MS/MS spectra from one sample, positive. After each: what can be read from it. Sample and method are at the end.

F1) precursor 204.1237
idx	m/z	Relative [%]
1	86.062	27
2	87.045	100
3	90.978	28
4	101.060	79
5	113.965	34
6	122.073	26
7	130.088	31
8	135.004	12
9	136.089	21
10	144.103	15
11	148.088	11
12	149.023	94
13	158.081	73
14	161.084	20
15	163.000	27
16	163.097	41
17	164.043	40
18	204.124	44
Neutral losses: C2H6O to 158.081, C2H4O2 to 144.103. Tentative composition C9H18NO4+. Elutes at 405 s.

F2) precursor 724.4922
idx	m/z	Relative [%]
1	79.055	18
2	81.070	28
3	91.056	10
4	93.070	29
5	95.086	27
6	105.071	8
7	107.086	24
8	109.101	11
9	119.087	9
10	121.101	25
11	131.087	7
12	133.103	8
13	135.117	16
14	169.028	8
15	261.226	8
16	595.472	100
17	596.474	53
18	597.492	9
Tentative composition C40H71NO8P+. Elutes at 393 s.

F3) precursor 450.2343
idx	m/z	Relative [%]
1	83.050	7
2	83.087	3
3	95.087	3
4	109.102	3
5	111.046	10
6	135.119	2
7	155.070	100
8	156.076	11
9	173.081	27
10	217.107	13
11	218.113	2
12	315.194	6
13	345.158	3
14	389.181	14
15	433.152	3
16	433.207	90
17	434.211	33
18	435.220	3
Fragment formulas: 433.207 C20H33O10+, 155.070 C8H11O3+. [M+NH4]+ of C20H32O10, probably 1,4,7,14,17,20-hexaoxacyclohexacosane-8,13,21,26-tetrone, O=C1CCCCC(=O)OCCOCCOC(=O)CCCCC(=O)OCCOCCO1. Likely class: Carboxylic acids and derivatives. Elutes at 392 s.
Chance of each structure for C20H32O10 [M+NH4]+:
  1,4,7,14,17,20-hexaoxacyclohexacosane-8,13,21,26-tetrone, O=C1CCCCC(=O)OCCOCCOC(=O)CCCCC(=O)OCCOCCO1 73%
  not listed 27%

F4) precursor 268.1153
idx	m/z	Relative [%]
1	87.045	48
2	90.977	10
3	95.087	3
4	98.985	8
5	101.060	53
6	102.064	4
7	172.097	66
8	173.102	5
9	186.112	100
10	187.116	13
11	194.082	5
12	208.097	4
Likely formula C11H19NO5 ([M+Na]+, ion C11H19NNaO5+). Likely class: Carboxylic acids and derivatives. Another ion of the same compound would help confirm this. Elutes at 390 s.

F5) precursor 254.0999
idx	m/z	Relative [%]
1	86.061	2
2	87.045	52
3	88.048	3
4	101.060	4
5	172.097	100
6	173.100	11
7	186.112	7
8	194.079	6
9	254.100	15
[M+Na]+ of C10H17NO5; best candidate, uncertain: 2-[acetyl(2-acetyloxyethyl)amino]ethyl acetate, CC(=O)OCCN(CCOC(C)=O)C(C)=O. Elutes at 395 s.
Chance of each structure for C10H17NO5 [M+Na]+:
  2-[acetyl(2-acetyloxyethyl)amino]ethyl acetate, CC(=O)OCCN(CCOC(C)=O)C(C)=O 65%
  not listed 35%

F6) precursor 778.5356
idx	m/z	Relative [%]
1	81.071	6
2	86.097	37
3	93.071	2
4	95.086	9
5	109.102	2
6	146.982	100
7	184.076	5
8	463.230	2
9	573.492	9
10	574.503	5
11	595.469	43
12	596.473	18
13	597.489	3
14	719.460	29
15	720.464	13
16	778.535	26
Likely formula C42H78NO8P ([M+Na]+, ion C42H78NNaO8P+). This scan alone may not settle the call. Elutes at 397 s.

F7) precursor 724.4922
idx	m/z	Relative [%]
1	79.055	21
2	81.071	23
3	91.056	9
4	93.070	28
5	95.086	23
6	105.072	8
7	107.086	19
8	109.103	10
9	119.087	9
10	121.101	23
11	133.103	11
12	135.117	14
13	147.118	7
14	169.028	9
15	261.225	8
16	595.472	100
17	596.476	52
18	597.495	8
Tentative composition C40H71NO8P+. Elutes at 399 s.

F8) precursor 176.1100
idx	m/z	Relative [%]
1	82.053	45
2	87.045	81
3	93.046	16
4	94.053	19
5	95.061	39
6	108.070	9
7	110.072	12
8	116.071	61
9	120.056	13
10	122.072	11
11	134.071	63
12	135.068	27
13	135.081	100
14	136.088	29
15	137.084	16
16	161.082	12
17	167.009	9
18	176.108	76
Tentative composition C11H14NO+. Elutes at 403 s.

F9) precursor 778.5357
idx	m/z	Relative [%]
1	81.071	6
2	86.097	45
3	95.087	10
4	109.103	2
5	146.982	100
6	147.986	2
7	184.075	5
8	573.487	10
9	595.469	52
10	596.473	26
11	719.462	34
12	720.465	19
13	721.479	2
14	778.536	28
Likely formula C42H78NO8P ([M+Na]+, ion C42H78NNaO8P+). Likely class: Glycerophospholipids. This scan alone may not settle the call. Elutes at 403 s.

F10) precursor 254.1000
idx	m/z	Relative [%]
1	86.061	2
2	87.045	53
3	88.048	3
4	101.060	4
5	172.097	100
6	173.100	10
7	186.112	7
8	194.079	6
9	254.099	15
Peaks explained: 194.079 C8H13NNaO3+, 186.112 C9H16NO3+, 172.097 C8H14NO3+, 87.045 C4H7O2+. [M+Na]+ of C10H17NO5; best candidate, uncertain: 2-[acetyl(2-acetyloxyethyl)amino]ethyl acetate, CC(=O)OCCN(CCOC(C)=O)C(C)=O. Elutes at 401 s.
Chance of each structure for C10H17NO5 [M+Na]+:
  2-[acetyl(2-acetyloxyethyl)amino]ethyl acetate, CC(=O)OCCN(CCOC(C)=O)C(C)=O 65%
  not listed 35%

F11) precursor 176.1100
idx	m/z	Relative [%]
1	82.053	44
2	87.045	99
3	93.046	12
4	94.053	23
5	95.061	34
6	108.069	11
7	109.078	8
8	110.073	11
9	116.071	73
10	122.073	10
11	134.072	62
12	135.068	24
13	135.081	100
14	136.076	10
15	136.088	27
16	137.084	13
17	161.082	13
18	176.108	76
Tentative composition C11H14NO+. Elutes at 397 s.

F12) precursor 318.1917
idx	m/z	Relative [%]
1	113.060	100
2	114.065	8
Likely formula C15H24O6 ([M+NH4]+, ion C15H28NO6+). Elutes at 403 s.
Chance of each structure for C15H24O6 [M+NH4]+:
  2-[2-(2-prop-2-enoyloxypropoxy)propoxy]propyl prop-2-enoate, C=CC(=O)OCC(C)OCC(C)OCC(C)OC(=O)C=C 8%
  C=C(C)C(=O)OCCOCCCOCCOC(=O)C(=C)C 4%
  not listed 88%

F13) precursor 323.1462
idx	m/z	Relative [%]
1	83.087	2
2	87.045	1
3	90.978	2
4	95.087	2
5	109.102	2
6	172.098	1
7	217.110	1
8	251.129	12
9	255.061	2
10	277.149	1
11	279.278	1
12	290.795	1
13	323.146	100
Tentative composition C15H24NaO6+. This scan alone may not settle the call. Elutes at 397 s.

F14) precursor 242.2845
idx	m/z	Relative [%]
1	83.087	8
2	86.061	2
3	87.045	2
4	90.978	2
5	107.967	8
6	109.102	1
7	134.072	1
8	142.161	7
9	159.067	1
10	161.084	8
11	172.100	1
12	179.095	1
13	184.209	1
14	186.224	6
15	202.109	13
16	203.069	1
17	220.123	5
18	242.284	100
Tentative composition C16H36N+. Elutes at 400 s.

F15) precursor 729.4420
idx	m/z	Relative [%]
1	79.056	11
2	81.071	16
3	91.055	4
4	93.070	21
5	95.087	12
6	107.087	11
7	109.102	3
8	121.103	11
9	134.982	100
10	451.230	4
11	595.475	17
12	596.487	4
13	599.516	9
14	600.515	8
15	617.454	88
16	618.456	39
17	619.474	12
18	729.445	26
By mass alone: 93.070 C7H9+, 81.071 C6H9+. No confident formula. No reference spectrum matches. Elutes at 394 s.

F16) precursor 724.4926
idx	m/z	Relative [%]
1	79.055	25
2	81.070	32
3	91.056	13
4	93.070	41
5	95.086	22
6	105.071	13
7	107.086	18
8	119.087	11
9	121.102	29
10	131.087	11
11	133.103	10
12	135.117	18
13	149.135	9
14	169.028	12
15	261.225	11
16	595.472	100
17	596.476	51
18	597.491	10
Tentative composition C40H71NO8P+. Elutes at 405 s.

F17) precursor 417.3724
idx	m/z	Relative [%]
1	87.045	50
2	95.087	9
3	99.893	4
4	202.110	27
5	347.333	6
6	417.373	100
Assigned ions: 95.087 C7H11+, 87.045 C4H7O2+. Tentative composition C28H49O2+. Elutes at 390 s.

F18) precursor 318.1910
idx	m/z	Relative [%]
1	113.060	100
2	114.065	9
Tentative composition C15H28NO6+. Elutes at 389 s.

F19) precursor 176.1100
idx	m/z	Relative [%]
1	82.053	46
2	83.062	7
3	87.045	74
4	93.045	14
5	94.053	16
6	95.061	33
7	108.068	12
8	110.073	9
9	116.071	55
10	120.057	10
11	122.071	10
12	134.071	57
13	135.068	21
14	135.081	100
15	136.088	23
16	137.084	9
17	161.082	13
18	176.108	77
Tentative composition C11H14NO+. Elutes at 391 s.

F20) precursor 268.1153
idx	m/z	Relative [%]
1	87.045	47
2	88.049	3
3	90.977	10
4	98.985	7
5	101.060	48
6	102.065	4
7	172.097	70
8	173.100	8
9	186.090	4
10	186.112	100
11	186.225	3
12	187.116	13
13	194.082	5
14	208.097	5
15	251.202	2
Likely formula C11H19NO5 ([M+Na]+, ion C11H19NNaO5+). Likely class: Carboxylic acids and derivatives. Another ion of the same compound would help confirm this. Elutes at 397 s.

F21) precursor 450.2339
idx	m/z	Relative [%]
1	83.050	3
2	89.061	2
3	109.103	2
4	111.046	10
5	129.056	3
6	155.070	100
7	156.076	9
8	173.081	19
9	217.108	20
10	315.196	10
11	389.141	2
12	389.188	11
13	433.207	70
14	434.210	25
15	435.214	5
Tentative composition C20H36NO10+. Another ion of the same compound would help confirm this. Elutes at 403 s.

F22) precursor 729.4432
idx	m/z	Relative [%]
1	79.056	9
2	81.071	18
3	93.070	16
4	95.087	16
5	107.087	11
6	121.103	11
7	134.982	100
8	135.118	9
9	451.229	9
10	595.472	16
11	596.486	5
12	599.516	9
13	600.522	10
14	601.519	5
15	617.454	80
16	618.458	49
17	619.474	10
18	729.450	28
[M+Na]+ of C40H67O8P; probably CCC=CCC=CCC=CCCCCCCCC(=O)OCC(COP(=O)(O)OC)OC(=O)CCCCCCCC=CCC=CCC=CCC or a near isomer. This scan alone may not settle the call. Elutes at 400 s.
Chance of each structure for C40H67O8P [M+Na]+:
  CCC=CCC=CCC=CCCCCCCCC(=O)OCC(COP(=O)(O)OC)OC(=O)CCCCCCCC=CCC=CCC=CCC 42%
  CCC=CCC=CCC=CCC=CCCCCCCC(=O)OC(COC(=O)CCCCCCCC=CCC=CCCC)COP(=O)(O)OC 6%
  not listed 52%

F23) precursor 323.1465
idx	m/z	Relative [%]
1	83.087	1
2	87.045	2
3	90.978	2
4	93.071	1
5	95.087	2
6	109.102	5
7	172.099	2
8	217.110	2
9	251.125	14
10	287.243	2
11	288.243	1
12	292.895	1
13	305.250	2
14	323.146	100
Likely formula C15H24O6 ([M+Na]+, ion C15H24NaO6+). Elutes at 391 s.
Chance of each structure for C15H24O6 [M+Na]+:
  2-[2-(2-prop-2-enoyloxypropoxy)propoxy]propyl prop-2-enoate, C=CC(=O)OCC(C)OCC(C)OCC(C)OC(=O)C=C 17%
  3-[3-(3-prop-2-enoyloxypropoxy)propoxy]propyl prop-2-enoate, C=CC(=O)OCCCOCCCOCCCOC(=O)C=C 5%
  C=CC(=O)OCCOC(=O)CCCCCCCCC(=O)O (in silico) 5%
  8-oxo-8-(4-prop-2-enoyloxybutoxy)octanoic acid, C=CC(=O)OCCCCOC(=O)CCCCCCC(=O)O 4%
  C=CC(=O)OC(C)COCC(C)OCC(C)OC(=O)C=C 4%
  not listed 65%

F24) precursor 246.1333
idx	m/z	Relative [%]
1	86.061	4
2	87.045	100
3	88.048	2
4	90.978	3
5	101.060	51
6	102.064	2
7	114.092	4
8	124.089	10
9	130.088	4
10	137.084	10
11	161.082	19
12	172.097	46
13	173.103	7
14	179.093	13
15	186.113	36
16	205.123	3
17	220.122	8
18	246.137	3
Neutral losses: C2H4O2 to 186.113. Likely formula C11H19NO5 ([M+H]+, ion C11H20NO5+). Elutes at 396 s.
Chance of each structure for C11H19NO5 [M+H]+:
  CCC(=O)OCCN(CCOC(C)=O)C(C)=O (in silico) 14%
  CCC(=O)N(CCOC(C)=O)CCOC(C)=O (in silico) 5%
  not listed 81%

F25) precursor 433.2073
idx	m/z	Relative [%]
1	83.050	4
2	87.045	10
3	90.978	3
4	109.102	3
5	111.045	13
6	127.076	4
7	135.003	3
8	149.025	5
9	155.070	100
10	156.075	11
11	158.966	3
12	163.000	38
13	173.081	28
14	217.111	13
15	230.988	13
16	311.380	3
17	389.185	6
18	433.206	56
[M+H]+ of C20H32O10; best candidate, uncertain: 1,4,7,14,17,20-hexaoxacyclohexacosane-8,13,21,26-tetrone, O=C1CCCCC(=O)OCCOCCOC(=O)CCCCC(=O)OCCOCCO1. This scan alone may not settle the call. Elutes at 404 s.
Chance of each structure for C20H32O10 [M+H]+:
  1,4,7,14,17,20-hexaoxacyclohexacosane-8,13,21,26-tetrone, O=C1CCCCC(=O)OCCOCCOC(=O)CCCCC(=O)OCCOCCO1 61%
  not listed 39%

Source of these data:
Sample origin: Zea mays
MS platform: Q-Exactive
Sample: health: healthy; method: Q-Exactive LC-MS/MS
Data set: 3D-Maize I
Tags: Maize, Metabolomics, LC-MS/MS
MassIVE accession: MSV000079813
